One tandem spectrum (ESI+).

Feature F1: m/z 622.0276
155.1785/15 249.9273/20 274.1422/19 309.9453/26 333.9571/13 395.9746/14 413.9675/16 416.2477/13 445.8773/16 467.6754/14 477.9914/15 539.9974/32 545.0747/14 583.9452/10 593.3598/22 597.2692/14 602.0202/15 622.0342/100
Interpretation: Losses from the precursor: HF to 602.0202. Small ions: 155.1785 C11H23+. Retention time: 47 s.

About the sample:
Sample origin: Homo sapiens
MS platform: maXis
Run details: time: week 9; material: skin swab, Face; method: C18 positive ESI, maXis Q-TOF; clinical group: healthy; treatment: personal products resumed
Title: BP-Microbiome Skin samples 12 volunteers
